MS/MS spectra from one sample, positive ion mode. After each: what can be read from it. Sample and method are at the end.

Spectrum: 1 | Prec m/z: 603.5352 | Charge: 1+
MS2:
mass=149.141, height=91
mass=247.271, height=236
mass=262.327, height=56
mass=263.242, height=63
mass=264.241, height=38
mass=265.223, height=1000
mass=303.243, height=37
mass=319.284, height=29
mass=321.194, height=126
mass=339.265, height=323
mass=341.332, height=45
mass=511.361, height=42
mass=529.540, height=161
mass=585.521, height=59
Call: Ion formula probably C39H71O4+. This scan alone may not settle the call. Some main peaks are unassigned, so the spectrum may be mixed. It comes off at 18.0 min.

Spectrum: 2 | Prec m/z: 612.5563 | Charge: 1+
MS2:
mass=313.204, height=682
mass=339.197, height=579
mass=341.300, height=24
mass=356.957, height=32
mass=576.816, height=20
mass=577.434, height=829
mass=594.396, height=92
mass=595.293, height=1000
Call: Ion formula probably C37H74NO5+. Some main peaks are unassigned, so the spectrum may be mixed. It comes off at 18.0 min.

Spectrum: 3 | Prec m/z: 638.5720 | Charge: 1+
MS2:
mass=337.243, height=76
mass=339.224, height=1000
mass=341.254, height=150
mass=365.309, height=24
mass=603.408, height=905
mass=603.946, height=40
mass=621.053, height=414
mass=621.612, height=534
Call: Ion formula probably C39H76NO5+. Some main peaks are unassigned, so the spectrum may be mixed. It comes off at 18.1 min.

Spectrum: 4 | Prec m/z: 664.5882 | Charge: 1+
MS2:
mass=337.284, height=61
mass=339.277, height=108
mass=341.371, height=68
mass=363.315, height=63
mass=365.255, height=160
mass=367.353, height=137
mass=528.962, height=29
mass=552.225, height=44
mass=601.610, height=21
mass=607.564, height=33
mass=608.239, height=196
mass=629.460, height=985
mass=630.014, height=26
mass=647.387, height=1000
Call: Ion formula probably C41H78NO5+. This scan alone may not settle the call. Some main peaks are unassigned, so the spectrum may be mixed. It comes off at 18.2 min.

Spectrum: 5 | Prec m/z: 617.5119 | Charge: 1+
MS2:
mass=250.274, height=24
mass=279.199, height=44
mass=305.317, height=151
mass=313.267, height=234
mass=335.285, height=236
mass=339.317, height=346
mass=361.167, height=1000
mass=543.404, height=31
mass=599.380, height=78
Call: Ion formula probably C37H70NaO5+. This ion alone may not settle the call. Some main peaks are unassigned, so the spectrum may be mixed. It comes off at 18.2 min.

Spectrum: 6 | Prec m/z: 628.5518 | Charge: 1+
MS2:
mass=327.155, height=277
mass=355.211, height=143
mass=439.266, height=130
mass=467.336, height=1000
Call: Ion formula probably C37H74NO6+. This scan alone may not settle the call. Some main peaks are unassigned, so the spectrum may be mixed. It comes off at 18.2 min.

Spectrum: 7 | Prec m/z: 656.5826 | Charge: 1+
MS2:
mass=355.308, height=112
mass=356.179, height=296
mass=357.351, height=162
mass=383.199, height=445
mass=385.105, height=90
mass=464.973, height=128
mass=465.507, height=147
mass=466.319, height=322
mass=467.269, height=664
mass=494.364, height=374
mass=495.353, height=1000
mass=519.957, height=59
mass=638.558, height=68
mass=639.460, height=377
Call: Ion formula probably C39H78NO6+. This scan alone may not settle the call. Some main peaks are unassigned, so the spectrum may be mixed. It comes off at 18.3 min.

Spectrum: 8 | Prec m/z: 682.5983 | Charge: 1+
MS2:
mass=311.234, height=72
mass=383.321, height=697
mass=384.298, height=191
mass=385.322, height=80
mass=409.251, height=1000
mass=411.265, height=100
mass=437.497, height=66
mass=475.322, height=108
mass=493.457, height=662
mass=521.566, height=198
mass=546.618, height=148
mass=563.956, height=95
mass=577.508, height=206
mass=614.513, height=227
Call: Ion formula probably C41H80NO6+. It comes off at 18.4 min.

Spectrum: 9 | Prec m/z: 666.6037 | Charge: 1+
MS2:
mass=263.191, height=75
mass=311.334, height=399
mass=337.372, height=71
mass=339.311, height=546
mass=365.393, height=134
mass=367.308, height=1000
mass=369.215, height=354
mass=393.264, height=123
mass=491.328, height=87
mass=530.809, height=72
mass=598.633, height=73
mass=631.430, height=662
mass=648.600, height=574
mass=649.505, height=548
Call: Ion formula probably C41H80NO5+. Some main peaks are unassigned, so the spectrum may be mixed. It comes off at 18.6 min.

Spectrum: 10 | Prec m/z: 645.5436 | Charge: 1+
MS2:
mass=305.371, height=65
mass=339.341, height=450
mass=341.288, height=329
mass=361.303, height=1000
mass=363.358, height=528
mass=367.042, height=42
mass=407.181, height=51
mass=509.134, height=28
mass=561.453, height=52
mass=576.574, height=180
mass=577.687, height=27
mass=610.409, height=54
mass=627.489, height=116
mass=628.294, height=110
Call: Ion formula probably C39H74NaO5+. This ion alone may not settle the call. Some main peaks are unassigned, so the spectrum may be mixed. It comes off at 18.7 min.

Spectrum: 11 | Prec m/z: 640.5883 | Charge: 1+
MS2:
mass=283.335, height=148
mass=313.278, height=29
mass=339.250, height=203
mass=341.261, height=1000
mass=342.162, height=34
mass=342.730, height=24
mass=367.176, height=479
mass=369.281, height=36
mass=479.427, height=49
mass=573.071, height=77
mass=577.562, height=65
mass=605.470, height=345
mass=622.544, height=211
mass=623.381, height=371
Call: Ion formula probably C39H78NO5+. This scan alone may not settle the call. Some main peaks are unassigned, so the spectrum may be mixed. It comes off at 18.8 min.

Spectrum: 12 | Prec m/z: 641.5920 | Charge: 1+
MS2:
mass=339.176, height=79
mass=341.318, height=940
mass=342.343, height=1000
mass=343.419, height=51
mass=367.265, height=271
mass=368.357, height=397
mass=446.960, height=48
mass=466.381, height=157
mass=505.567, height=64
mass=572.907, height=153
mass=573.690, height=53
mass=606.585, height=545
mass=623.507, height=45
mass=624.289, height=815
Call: Ion formula probably C39H78NO5+. The selected precursor is its M+1 isotope peak. It comes off at 18.9 min.

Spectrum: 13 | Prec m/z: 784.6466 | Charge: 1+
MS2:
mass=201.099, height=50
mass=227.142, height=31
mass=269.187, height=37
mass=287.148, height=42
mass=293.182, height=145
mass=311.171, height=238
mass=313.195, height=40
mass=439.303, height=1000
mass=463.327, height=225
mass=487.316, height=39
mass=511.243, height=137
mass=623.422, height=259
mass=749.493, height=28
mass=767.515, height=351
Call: Ion formula probably C47H87NNaO6+. This ion alone may not settle the call. Confidence 0.70. It comes off at 19.7 min.

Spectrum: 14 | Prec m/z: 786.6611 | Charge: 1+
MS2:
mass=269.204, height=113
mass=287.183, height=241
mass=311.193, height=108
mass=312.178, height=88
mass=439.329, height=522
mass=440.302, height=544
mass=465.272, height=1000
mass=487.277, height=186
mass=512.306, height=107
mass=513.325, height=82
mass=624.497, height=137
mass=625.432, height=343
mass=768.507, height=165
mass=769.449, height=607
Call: Ion formula probably C47H89NNaO6+. This ion alone may not settle the call. Some main peaks are unassigned, so the spectrum may be mixed. It comes off at 20.3 min.

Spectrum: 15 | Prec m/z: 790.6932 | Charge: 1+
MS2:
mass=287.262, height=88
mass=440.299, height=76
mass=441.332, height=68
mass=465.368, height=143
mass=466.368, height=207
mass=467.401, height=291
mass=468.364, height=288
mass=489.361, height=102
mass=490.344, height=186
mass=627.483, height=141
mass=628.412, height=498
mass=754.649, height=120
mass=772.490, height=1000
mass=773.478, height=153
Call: Ion formula probably C49H92NO6+. Some main peaks are unassigned, so the spectrum may be mixed. It comes off at 20.9 min.

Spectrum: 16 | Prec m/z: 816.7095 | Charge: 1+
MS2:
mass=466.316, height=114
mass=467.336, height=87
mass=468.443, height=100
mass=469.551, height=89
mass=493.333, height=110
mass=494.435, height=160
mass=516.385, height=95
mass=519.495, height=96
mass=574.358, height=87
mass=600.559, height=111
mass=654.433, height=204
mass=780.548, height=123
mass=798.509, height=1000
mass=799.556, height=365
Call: Ion formula probably C51H94NO6+. This scan alone may not settle the call. Some main peaks are unassigned, so the spectrum may be mixed. It comes off at 21.2 min.

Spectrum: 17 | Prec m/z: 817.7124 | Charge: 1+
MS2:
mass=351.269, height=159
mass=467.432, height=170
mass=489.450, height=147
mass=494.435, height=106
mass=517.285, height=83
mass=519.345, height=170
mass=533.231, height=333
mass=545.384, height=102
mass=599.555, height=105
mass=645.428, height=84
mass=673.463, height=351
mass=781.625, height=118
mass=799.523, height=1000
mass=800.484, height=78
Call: Ion formula probably C51H94NO6+. The selected precursor is its M+1 isotope peak. It comes off at 21.4 min.

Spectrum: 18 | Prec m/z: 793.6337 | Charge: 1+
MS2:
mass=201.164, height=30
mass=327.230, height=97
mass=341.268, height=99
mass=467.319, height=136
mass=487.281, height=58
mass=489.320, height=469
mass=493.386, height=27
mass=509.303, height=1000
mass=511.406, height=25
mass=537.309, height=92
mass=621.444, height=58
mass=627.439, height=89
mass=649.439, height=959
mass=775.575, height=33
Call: Ion formula probably C49H86NaO6+. This ion alone may not settle the call. Some main peaks are unassigned, so the spectrum may be mixed. It comes off at 21.5 min.

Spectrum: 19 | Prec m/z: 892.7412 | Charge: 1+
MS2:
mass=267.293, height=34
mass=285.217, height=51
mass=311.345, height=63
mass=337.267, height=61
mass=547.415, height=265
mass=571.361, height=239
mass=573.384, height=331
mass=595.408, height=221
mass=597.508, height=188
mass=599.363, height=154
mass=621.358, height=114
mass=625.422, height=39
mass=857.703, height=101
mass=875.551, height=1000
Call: Ion formula probably C57H98NO6+. Some main peaks are unassigned, so the spectrum may be mixed. It comes off at 21.7 min.

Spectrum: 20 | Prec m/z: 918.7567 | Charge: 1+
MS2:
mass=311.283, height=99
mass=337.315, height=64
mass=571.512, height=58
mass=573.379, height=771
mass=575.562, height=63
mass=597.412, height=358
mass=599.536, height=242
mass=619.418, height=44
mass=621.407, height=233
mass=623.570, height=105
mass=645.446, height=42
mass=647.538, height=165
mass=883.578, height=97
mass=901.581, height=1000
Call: Ion formula probably C59H100NO6+. Some main peaks are unassigned, so the spectrum may be mixed. It comes off at 21.8 min.

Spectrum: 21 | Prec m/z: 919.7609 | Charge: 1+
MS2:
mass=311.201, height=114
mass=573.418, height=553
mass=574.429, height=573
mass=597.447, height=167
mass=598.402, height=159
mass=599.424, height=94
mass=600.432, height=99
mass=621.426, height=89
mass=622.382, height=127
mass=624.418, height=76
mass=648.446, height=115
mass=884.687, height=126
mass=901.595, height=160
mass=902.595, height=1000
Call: Ion formula probably C59H100NO6+. The selected precursor is its M+1 isotope peak. It comes off at 22.0 min.

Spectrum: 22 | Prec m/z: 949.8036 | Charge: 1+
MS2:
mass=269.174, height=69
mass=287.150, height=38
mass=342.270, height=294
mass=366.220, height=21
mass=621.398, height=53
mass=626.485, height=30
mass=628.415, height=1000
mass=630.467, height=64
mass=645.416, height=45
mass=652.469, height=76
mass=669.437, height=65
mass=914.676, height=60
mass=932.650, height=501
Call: Ion formula probably C61H106NO6+. The selected precursor is its M+1 isotope peak. It comes off at 22.1 min.

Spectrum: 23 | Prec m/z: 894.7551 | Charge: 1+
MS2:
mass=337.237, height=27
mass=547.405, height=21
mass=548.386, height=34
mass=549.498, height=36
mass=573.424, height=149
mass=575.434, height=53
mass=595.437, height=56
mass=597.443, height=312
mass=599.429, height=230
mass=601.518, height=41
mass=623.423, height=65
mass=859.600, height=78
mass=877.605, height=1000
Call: Ion formula probably C57H100NO6+. This scan alone may not settle the call. Some main peaks are unassigned, so the spectrum may be mixed. It comes off at 22.1 min.

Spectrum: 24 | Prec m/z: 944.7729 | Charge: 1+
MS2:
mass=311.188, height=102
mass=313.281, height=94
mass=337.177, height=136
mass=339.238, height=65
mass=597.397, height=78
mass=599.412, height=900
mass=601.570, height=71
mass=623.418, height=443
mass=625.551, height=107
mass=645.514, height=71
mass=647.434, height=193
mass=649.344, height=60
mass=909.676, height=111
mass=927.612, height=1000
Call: Ion formula probably C61H102NO6+. This scan alone may not settle the call. Some main peaks are unassigned, so the spectrum may be mixed. It comes off at 22.2 min.

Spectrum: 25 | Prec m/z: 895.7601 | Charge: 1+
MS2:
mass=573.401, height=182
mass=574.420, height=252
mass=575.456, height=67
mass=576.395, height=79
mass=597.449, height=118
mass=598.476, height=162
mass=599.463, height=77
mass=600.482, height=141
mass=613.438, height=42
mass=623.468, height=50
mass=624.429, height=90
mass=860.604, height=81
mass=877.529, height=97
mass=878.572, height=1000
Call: Ion formula probably C57H100NO6+. The selected precursor is its M+1 isotope peak. It comes off at 22.3 min.

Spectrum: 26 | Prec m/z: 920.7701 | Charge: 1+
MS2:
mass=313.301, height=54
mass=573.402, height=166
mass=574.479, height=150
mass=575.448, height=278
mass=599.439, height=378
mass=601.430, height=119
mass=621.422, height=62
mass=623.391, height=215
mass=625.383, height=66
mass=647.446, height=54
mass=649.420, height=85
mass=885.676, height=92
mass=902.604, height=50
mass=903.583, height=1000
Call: Ion formula probably C59H102NO6+. Some main peaks are unassigned, so the spectrum may be mixed. It comes off at 22.4 min.

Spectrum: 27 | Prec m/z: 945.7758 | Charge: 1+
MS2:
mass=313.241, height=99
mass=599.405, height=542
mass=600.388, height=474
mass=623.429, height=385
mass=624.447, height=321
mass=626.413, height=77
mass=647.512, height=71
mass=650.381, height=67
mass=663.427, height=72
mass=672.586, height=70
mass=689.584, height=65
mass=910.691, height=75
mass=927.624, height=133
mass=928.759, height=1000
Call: Ion formula probably C61H102NO6+. The selected precursor is its M+1 isotope peak. It comes off at 22.4 min.

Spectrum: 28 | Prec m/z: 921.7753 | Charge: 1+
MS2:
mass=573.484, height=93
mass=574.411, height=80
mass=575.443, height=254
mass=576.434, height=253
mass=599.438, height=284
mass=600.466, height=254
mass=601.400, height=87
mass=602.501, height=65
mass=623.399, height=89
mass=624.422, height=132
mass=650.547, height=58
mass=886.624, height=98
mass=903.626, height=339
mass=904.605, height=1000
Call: Ion formula probably C59H102NO6+. The selected precursor is its M+1 isotope peak. It comes off at 22.5 min.

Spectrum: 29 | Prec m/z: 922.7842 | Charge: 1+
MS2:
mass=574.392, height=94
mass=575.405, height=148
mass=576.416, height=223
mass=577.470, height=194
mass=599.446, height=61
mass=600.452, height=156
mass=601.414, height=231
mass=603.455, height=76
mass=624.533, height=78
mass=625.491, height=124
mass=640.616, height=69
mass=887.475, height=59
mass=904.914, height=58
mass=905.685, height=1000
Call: Ion formula probably C59H104NO6+. Some main peaks are unassigned, so the spectrum may be mixed. It comes off at 22.5 min.

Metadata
Species: Mus musculus
Instrument: LTQ-FT Thermo Scientific
Genotype: wild type
Treatment: fed high-fat diet
Method: TG positive mode LC-MS, LTQ ion trap
Material: hepatocyte lipid droplets
Dataset: MetaboLights MTBLS26 - GNPS Lipidomic analysis of lipid droplets from murine hepatocytes reveals distinct signatures for nutritional stress.
